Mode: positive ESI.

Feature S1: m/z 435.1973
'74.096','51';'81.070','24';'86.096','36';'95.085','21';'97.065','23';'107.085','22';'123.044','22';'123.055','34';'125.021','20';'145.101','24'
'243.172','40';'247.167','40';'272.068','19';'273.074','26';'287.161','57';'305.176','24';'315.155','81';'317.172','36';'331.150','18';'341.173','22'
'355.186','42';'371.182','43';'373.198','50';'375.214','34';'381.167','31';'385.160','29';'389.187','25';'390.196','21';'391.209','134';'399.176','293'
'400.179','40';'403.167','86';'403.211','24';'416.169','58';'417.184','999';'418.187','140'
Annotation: Neutral losses: 2 H2O to 399.176, CO2 to 391.209. Fragments with one fitting formula: 74.096 C4H12N+. Retention 246 s.

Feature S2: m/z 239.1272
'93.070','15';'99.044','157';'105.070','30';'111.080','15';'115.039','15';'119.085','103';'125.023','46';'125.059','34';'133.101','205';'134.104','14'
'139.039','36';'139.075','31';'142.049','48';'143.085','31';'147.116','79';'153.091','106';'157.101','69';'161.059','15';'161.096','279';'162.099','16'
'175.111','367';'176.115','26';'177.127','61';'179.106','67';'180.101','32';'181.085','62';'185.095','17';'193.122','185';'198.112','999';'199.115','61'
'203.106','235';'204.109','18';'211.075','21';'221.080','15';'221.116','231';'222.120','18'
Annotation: Likely formula C13H18O4 ([M+H]+, ion C13H19O4+). Retention 242 s.
Peaks:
99.044: C5H7O2+ (C8H12O2 lost)
119.085: C9H11+ (C4H8O4 lost)
125.023: C6H5O3+ (C7H14O lost)
133.101: C10H13+ (C3H6O4 lost)
147.116: C11H15+ (C2H4O4 lost)
153.091: C9H13O2+ (C4H6O2 lost)
157.101: C12H13+ (CH6O4 lost)
161.096: C11H13O+ (C2H6O3 lost)
175.111: C12H15O+ (CH2O2 + H2O lost)
177.127: C12H17O+ (CH2O3 lost)
179.106: C11H15O2+ (C2H4O2 lost)
181.085: C10H13O3+ (C3H6O lost)
193.122: C12H17O2+ (CH2O2 lost)
203.106: C13H15O2+ (2 H2O lost)
221.116: C13H17O3+ (H2O lost)

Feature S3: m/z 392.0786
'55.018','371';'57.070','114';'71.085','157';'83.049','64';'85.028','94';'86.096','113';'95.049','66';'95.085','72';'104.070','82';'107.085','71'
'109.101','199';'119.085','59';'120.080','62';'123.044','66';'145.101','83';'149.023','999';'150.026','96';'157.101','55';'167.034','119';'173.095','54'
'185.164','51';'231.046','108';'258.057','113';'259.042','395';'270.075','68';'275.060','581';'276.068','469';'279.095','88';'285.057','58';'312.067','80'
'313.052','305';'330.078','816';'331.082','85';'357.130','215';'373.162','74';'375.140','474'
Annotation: Reads as metal adduct ion. Retention 238 s.

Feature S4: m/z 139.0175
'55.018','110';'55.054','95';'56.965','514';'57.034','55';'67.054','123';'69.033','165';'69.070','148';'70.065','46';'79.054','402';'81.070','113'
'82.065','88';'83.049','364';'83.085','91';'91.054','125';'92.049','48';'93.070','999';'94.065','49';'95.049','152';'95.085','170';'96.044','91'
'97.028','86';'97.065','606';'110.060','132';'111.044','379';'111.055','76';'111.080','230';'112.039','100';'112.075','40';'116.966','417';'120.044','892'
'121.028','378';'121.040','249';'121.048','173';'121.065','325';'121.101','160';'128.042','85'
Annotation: Probably not a sample metabolite as such: calcium adduct ion, CaC4H7N2O+. A better scan would help confirm this. Retention 244 s.

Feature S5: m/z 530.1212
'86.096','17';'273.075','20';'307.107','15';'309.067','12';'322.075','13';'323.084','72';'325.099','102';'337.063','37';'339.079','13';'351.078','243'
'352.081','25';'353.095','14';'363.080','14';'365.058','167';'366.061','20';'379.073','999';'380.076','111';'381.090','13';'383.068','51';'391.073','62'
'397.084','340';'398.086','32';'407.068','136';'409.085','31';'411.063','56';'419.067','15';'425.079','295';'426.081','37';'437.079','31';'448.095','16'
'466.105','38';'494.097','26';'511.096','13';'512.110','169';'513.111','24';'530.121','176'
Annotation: Formula candidates: C24H24N3O9S+ 0.35. Retention 239 s.

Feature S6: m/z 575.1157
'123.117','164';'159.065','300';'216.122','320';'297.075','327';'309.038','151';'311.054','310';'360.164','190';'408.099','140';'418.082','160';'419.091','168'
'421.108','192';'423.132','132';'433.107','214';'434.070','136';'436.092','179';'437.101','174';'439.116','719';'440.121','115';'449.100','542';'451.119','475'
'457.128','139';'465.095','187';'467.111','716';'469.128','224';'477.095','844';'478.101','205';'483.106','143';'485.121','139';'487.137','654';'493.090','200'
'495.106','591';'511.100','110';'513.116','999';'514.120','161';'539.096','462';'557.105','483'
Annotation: Likely formula C30H22O12 ([M+H]+, ion C30H23O12+). Retention 241 s.
Peaks:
159.065: C7H11O4+
297.075: C17H13O5+
309.038: C17H9O6+
311.054: C17H11O6+
408.099: C26H16O5+•
418.082: C27H14O5+•
419.091: C27H15O5+ (C3H8O7 lost)
433.107: C28H17O5+ (C2H6O7 lost)
436.092: C27H16O6+•
437.101: C27H17O6+ (C3H6O6 lost)
439.116: C27H19O6+ (C3H4O6 lost)
449.100: C28H17O6+ (C2H6O6 lost)
457.128: C27H21O7+ (C3H2O5 lost)
465.095: C28H17O7+ (C2H6O5 lost)
467.111: C28H19O7+ (C2H4O5 lost)
469.128: C28H21O7+ (C2H2O5 lost)
477.095: C29H17O7+ (CH6O5 lost)
483.106: C28H19O8+ (C2H4O4 lost)
485.121: C28H21O8+ (C2H2O4 lost)
487.137: C28H23O8+ (C2O4 lost)
493.090: C29H17O8+ (CH6O4 lost)
495.106: C29H19O8+ (CH4O4 lost)
511.100: C29H19O9+ (CH2O2 + H2O lost)
513.116: C29H21O9+ (CH2O3 lost)
539.096: C30H19O10+ (2 H2O lost)
557.105: C30H21O11+ (H2O lost)

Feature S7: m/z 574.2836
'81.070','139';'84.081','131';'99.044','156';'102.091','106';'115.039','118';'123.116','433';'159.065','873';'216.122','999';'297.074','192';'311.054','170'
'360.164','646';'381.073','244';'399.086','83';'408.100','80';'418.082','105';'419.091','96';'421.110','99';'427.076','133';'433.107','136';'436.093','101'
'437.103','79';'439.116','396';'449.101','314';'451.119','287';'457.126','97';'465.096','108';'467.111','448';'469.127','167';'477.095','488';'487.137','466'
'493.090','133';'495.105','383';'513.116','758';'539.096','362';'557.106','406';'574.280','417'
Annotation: Best ion formula, uncertain: C27H44NO12+. A better scan would help confirm this. Much of the strong signal is not assigned to this ion. Retention 240 s.

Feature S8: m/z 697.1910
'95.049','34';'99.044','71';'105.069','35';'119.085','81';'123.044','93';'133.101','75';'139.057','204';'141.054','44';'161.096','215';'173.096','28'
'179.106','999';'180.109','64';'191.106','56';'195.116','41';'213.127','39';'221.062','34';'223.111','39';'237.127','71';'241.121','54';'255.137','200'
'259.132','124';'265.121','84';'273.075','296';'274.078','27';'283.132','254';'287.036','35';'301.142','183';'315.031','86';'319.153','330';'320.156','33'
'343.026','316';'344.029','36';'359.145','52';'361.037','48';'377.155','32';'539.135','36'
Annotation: Formula candidates: C26H37N2O20+ 0.56; C39H29N4O9+ 0.08. The first would be C26H36N2O20 as [M+H]+. Assuming C26H37N2O20+: peaks explained: 319.153 C18H23O5+, 301.142 C18H21O4+, 283.132 C18H19O3+, 273.075 C15H13O5+, 265.121 C18H17O2+, 259.132 C16H19O3+, 255.137 C17H19O2+, 241.121 C16H17O2+, 237.127 C17H17O+, 195.116 C15H15+, 191.106 C12H15O2+, 179.106 C11H15O2+, 161.096 C11H13O+, 141.054 C7H9O3+, 133.101 C10H13+, 123.044 C7H7O2+, 119.085 C9H11+, 99.044 C5H7O2+. Retention 238 s.

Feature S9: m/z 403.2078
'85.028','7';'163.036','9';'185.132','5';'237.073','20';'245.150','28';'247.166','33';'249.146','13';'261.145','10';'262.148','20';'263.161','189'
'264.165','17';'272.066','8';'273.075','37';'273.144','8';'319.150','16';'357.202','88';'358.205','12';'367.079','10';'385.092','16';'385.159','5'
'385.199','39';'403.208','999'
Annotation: Likely formula C21H32O6 ([M+Na]+, ion C21H32NaO6+). Retention 248 s.
Peaks:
163.036: C7H8NaO3+
237.073: C10H14NaO5+ (C11H18O lost)
245.150: C14H22NaO2+ (C7H10O4 lost)
247.166: C14H24NaO2+ (C7H8O4 lost)
249.146: C13H22NaO3+ (C8H10O3 lost)
261.145: C14H22NaO3+ (C7H10O3 lost)
263.161: C14H24NaO3+ (C7H8O3 lost)
319.150: C16H24NaO5+ (C5H8O lost)
357.202: C20H30NaO4+ (CH2O2 lost)
403.208: C21H32NaO6+ precursor

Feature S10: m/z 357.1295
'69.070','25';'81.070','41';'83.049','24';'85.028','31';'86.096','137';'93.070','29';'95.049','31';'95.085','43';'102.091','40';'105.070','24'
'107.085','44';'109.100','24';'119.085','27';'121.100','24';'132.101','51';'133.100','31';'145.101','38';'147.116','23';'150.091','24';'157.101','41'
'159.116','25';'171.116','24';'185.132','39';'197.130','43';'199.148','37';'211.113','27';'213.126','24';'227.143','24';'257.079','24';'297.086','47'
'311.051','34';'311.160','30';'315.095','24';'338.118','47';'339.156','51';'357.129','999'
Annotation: Fragments with one fitting formula: 171.116 C13H15+, 157.101 C12H13+, 150.091 C9H12NO+, 145.101 C11H13+, 133.100 C10H13+, 132.101 C6H14NO2+, 121.100 C9H13+, 119.085 C9H11+, 109.100 C8H13+, 107.085 C8H11+, 105.070 C8H9+, 102.091 C5H12NO+, 95.085 C7H11+, 95.049 C6H7O+, 93.070 C7H9+, 86.096 C5H12N+, 85.028 C4H5O2+, 83.049 C5H7O+, 81.070 C6H9+, 69.070 C5H9+. Possible markers: 86.096 (leucine or isoleucine immonium). Retention 239 s.

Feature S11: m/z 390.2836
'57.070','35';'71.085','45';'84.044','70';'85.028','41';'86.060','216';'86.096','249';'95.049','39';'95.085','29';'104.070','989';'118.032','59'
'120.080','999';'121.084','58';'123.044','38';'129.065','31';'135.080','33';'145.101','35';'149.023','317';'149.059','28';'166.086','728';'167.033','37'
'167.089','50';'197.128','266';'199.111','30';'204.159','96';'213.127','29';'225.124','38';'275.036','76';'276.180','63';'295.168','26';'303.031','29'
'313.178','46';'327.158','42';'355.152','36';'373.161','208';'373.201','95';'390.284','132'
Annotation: Best ion formula, uncertain: C20H40NO6+. Another ion of the same compound would help confirm this. Retention 247 s.
Peaks:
71.085: C5H11+
84.044: C4H6NO+
85.028: C4H5O2+
86.060: C4H8NO+
86.096: C5H12N+
104.070: C4H10NO2+
120.080: C8H10N+
149.023: C8H5O3+
166.086: C9H12NO2+
204.159: C10H22NO3+ (C10H18O3 lost)
276.180: C13H26NO5+ (C7H14O lost)
390.284: C20H40NO6+ precursor

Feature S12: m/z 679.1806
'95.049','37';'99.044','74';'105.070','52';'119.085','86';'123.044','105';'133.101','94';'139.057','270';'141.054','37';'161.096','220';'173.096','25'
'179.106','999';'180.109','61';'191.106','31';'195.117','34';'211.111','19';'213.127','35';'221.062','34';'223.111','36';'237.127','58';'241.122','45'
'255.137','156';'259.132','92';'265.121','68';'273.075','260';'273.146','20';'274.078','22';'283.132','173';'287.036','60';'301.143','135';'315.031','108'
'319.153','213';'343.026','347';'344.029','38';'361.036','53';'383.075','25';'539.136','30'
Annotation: Fragments with one fitting formula: 133.101 C10H13+, 123.044 C7H7O2+, 119.085 C9H11+, 105.070 C8H9+, 99.044 C5H7O2+. Retention 246 s.

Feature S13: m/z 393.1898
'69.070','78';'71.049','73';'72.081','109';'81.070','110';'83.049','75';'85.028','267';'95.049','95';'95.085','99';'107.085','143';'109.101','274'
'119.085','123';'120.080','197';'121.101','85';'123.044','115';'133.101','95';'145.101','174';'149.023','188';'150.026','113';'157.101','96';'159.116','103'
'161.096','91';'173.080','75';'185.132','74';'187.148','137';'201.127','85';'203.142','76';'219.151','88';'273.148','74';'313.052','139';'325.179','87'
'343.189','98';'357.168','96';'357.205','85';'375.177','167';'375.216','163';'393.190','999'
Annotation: Neutral losses: 2 H2O to 357.168. Fragments with one fitting formula: 173.080 C8H13O4+, 159.116 C12H15+, 157.101 C12H13+, 145.101 C11H13+, 133.101 C10H13+, 123.044 C7H7O2+, 121.101 C9H13+, 120.080 C8H10N+, 119.085 C9H11+, 109.101 C8H13+, 107.085 C8H11+, 95.085 C7H11+, 95.049 C6H7O+, 85.028 C4H5O2+, 83.049 C5H7O+, 81.070 C6H9+, 72.081 C4H10N+, 71.049 C4H7O+, 69.070 C5H9+. Possible markers: 120.080 (phenylalanine immonium). Retention 245 s.

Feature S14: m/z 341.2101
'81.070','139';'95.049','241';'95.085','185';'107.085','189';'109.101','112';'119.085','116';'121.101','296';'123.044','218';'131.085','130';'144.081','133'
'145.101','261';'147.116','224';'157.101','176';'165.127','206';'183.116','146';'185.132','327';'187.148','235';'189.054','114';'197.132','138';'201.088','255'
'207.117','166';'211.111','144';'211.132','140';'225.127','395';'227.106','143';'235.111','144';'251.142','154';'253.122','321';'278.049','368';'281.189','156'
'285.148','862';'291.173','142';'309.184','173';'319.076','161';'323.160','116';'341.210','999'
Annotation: Neutral losses: CH4O to 309.184, C4H8 to 285.148, C2H4O2 to 281.189. Fragments with one fitting formula: 165.127 C11H17O+, 157.101 C12H13+, 147.116 C11H15+, 145.101 C11H13+, 131.085 C10H11+, 123.044 C7H7O2+, 121.101 C9H13+, 119.085 C9H11+, 109.101 C8H13+, 107.085 C8H11+, 95.085 C7H11+, 95.049 C6H7O+, 81.070 C6H9+. Retention 245 s.

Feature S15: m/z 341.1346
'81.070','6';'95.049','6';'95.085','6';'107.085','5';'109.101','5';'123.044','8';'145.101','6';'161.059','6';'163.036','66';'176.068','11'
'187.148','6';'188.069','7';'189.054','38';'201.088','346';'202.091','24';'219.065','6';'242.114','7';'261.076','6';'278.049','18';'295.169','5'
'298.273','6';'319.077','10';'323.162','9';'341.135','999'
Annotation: Likely formula C18H22O5 ([M+Na]+, ion C18H22NaO5+). Another ion of the same compound would help confirm this. Retention 239 s.
Peaks:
163.036: C7H8NaO3+ (C11H14O2 lost)
189.054: C11H9O3+ (C7H13NaO2 lost)
201.088: C11H14NaO2+ (C7H8O3 lost)
341.135: C18H22NaO5+ precursor

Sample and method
Organism: Alternaria
MS platform: Q Exactive
Time: 3 weeks
Material: fungal culture extract
Extract: ethyl acetate
Method: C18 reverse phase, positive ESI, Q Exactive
Study: Chemical and Genetic Fungal Diversity
Tags: LCMS, ALTERNARIA
MassIVE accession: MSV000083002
